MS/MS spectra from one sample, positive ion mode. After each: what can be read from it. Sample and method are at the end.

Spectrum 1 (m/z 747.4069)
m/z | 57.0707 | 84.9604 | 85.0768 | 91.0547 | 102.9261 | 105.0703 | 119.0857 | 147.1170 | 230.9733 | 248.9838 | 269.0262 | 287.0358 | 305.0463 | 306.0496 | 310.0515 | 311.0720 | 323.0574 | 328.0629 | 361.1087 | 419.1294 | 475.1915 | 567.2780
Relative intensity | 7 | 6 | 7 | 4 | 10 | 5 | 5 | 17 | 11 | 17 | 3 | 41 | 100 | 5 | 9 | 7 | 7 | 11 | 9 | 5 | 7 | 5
By mass alone: 147.1170 C11H15+, 119.0857 C9H11+, 85.0768 C4H9N2+. Formula: undetermined. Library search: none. tR 1001 s. CE 55.

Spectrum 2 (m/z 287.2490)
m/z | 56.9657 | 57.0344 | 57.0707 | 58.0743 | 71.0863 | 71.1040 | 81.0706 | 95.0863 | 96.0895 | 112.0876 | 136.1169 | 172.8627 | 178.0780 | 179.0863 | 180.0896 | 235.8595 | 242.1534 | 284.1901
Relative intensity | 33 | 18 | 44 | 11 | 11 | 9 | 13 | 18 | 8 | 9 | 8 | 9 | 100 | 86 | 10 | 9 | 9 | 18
By mass alone: 95.0863 C7H11+, 81.0706 C6H9+, 71.0863 C5H11+. Formula: undetermined. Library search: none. tR 996 s. CE 55.

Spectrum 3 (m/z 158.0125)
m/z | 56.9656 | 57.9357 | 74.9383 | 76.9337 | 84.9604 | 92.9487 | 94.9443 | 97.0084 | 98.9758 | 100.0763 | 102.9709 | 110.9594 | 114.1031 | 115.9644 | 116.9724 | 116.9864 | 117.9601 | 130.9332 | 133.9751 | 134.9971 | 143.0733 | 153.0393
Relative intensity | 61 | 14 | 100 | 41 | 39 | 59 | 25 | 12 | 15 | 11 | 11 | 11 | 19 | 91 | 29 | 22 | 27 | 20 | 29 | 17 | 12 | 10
Likely inorganic or metal-containing ion. Estimated probability 0.80. tR 1001 s. CE 55.

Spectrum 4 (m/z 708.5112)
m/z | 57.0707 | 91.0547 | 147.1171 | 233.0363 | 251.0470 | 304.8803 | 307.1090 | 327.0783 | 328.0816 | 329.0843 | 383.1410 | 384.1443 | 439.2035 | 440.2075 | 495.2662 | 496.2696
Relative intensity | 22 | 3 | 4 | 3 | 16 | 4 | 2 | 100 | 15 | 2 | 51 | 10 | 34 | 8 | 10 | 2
Tentative composition C44H71NO4P+. tR 993 s. CE 55.

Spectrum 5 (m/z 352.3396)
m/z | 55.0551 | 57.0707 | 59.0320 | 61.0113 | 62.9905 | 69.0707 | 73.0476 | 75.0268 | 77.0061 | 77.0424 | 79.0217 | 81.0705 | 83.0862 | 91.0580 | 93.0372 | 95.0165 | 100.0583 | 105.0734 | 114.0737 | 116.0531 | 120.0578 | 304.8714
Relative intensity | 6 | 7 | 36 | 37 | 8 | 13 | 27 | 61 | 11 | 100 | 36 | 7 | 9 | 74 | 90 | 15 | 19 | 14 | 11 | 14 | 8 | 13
By mass alone: 83.0862 C6H11+, 81.0705 C6H9+. Formula: undetermined. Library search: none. tR 996 s. CE 55.

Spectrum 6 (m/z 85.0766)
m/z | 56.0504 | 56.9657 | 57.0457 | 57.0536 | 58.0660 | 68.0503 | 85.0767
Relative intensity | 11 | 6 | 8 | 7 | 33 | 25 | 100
Ion C4H9N2+, likely [M+H]+ of C4H8N2; structure open. Estimated probability 0.84. tR 992 s. CE 55.
Peak formulas, by exact mass: m/z 56.0504 C3H6N+; m/z 57.0457 C2H5N2+; m/z 58.0660 C3H8N+; m/z 68.0503 C4H6N+; m/z 85.0767 precursor

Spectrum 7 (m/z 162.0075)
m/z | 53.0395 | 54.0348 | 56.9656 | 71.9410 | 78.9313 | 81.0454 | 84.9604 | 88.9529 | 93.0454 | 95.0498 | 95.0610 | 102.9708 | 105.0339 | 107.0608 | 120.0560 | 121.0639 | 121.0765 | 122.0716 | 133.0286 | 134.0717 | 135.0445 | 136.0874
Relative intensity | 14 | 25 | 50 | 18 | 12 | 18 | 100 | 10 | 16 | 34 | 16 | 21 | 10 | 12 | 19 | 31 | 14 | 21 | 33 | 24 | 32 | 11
By mass alone: 95.0498 C6H7O+, 81.0454 C4H5N2+. Formula: undetermined. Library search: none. tR 1000 s. CE 55.

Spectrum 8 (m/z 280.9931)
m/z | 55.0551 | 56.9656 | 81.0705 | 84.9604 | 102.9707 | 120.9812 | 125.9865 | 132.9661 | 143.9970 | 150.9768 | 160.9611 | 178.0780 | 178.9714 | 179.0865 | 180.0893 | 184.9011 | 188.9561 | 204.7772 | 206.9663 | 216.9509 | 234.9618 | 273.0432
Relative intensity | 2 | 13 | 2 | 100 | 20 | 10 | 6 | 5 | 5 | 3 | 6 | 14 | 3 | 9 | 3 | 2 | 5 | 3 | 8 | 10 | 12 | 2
Likely inorganic or metal-containing ion. Estimated probability 0.80. tR 1003 s. CE 55.

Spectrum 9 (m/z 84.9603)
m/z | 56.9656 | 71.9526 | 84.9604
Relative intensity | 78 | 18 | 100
Likely inorganic or metal-containing ion. Estimated probability 0.80. tR 1003 s. CE 55.

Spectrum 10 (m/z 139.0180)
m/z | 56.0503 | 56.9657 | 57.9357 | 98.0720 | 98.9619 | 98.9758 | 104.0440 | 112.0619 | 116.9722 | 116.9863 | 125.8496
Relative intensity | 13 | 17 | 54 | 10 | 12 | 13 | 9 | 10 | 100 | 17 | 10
Likely inorganic or metal-containing ion. Estimated probability 0.80. tR 1002 s. CE 55.

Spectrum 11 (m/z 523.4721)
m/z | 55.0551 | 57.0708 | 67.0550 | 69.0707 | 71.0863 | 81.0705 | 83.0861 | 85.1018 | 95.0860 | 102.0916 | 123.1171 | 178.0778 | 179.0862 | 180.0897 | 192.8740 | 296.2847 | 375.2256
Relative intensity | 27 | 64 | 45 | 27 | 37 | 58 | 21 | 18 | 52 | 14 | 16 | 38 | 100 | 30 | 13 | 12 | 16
By mass alone: 123.1171 C9H15+, 102.0916 C5H12NO+, 95.0860 C7H11+, 85.1018 C6H13+, 83.0861 C6H11+, 81.0705 C6H9+, 71.0863 C5H11+, 67.0550 C5H7+. Formula: undetermined. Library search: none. tR 993 s. CE 55.

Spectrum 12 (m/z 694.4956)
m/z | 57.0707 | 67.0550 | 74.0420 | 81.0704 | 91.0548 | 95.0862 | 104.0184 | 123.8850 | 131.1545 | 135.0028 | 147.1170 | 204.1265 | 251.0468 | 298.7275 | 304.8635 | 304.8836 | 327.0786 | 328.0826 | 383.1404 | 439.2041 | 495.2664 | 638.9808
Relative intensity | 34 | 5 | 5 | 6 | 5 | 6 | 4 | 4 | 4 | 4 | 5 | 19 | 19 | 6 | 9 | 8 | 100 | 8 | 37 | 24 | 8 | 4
Tentative composition C43H69NO4P+. Estimated probability 0.73. tR 996 s. CE 55.
Peak formulas, by exact mass: m/z 57.0707 C4H9+; m/z 67.0550 C5H7+; m/z 81.0704 C6H9+; m/z 91.0548 C7H7+; m/z 95.0862 C7H11+; m/z 147.1170 C11H15+; m/z 327.0786 C18H16O4P+; m/z 439.2041 C26H32O4P+; m/z 495.2664 C30H40O4P+

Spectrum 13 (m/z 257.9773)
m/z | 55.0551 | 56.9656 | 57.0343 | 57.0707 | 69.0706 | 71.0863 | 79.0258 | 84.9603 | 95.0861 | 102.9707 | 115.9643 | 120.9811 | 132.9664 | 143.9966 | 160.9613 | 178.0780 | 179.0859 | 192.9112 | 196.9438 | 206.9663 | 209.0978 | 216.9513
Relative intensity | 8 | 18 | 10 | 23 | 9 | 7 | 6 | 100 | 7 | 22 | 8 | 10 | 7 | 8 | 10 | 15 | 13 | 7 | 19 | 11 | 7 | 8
Formula: undetermined. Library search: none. tR 998 s. CE 55.

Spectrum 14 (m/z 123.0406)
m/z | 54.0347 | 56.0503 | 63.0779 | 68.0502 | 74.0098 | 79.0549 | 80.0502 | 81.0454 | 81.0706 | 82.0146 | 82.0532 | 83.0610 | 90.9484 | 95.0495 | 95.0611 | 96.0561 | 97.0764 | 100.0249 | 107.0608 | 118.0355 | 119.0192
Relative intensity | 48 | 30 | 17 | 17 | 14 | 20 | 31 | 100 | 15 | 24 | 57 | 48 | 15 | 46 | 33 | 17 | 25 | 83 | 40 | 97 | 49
Likely magnesium adduct ion: MgC4H7N2O+. This scan alone may not settle the call. Estimated probability 0.80. tR 995 s. CE 55.

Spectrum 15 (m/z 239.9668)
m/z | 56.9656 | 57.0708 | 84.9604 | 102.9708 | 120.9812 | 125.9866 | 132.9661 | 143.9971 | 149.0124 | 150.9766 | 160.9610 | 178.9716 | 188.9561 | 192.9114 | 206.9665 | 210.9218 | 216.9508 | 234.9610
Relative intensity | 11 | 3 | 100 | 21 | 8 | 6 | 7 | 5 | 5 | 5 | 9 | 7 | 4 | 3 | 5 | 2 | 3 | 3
Likely inorganic or metal-containing ion. Estimated probability 0.80. tR 1000 s. CE 55.

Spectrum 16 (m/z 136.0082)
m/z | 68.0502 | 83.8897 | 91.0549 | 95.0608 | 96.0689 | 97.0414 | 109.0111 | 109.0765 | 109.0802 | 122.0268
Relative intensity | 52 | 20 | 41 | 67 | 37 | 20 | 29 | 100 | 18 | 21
Formula: undetermined. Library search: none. tR 1003 s. CE 55.

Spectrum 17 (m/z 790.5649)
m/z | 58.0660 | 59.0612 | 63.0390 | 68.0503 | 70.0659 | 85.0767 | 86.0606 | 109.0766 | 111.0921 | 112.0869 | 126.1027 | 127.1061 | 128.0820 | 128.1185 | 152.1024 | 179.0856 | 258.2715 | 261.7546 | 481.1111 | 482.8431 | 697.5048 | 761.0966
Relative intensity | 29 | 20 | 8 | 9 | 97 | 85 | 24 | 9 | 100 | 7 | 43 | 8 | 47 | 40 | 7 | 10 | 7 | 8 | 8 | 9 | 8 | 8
By mass alone: 128.1185 C6H14N3+, 128.0820 C5H10N3O+, 126.1027 C6H12N3+, 112.0869 C5H10N3+, 111.0921 C6H11N2+, 109.0766 C6H9N2+, 86.0606 C4H8NO+, 85.0767 C4H9N2+, 70.0659 C4H8N+. Formula: undetermined. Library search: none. tR 990 s. CE 55.

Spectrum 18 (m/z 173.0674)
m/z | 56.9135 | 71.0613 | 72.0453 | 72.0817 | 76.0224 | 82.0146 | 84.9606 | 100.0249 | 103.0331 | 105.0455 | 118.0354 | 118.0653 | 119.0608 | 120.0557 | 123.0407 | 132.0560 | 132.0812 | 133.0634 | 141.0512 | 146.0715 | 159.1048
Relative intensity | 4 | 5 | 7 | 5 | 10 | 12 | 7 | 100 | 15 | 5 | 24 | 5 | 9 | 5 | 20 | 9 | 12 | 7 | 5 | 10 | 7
Likely magnesium adduct ion: MgC7H9N4+. Estimated probability 0.50. tR 994 s. CE 55.

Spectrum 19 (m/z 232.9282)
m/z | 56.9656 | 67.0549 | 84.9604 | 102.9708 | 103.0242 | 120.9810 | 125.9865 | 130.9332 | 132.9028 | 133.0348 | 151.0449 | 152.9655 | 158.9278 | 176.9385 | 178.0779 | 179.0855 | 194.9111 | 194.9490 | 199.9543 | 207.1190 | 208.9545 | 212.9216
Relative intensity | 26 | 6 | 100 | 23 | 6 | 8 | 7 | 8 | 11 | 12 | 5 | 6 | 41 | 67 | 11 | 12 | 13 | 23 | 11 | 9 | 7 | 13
Likely inorganic or metal-containing ion. Estimated probability 0.65. tR 1004 s. CE 55.

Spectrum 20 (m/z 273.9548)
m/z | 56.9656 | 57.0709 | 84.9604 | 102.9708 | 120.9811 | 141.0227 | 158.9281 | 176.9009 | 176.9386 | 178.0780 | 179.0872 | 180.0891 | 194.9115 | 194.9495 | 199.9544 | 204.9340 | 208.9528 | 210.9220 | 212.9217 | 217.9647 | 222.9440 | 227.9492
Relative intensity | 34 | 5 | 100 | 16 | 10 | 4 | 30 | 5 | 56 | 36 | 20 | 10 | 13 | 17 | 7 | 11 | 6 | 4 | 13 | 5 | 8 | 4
Likely inorganic or metal-containing ion. Estimated probability 0.80. tR 1002 s. CE 55.

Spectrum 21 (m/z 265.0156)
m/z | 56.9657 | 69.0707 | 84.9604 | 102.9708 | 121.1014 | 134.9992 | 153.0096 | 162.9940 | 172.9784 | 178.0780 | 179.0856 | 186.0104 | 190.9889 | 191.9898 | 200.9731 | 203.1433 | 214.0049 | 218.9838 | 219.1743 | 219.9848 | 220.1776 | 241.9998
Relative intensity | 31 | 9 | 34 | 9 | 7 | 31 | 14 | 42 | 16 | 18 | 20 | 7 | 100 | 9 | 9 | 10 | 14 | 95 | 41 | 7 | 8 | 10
Formula: undetermined. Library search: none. tR 1001 s. CE 55.

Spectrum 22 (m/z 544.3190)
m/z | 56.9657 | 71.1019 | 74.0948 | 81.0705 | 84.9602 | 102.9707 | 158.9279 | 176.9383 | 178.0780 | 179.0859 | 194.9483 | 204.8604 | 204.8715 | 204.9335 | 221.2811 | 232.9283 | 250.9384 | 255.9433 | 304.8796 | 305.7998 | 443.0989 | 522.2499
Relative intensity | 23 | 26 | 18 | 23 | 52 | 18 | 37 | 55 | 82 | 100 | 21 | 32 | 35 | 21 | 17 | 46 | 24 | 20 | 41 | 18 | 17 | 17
Tentative composition C33H47KNO3+. Another ion of the same compound would help confirm this. Some main peaks are unassigned, so the spectrum may be mixed. tR 1003 s. CE 55.

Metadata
Organism: Bacteroides thetaiotaomicron
Mass spectrometer: Thermo Q-Exactive HF
Study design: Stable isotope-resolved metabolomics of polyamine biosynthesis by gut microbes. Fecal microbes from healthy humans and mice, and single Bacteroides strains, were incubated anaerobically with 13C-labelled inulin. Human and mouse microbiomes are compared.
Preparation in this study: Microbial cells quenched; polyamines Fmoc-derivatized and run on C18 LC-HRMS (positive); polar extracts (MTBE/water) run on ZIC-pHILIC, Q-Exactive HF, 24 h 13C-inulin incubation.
Sample metadata: time: 24 h; strain: ATCC 29148; treatment: 13C-labelled inulin tracer; method: Fmoc-derivatization-LC-HRMS; material: microbial cells
Dataset: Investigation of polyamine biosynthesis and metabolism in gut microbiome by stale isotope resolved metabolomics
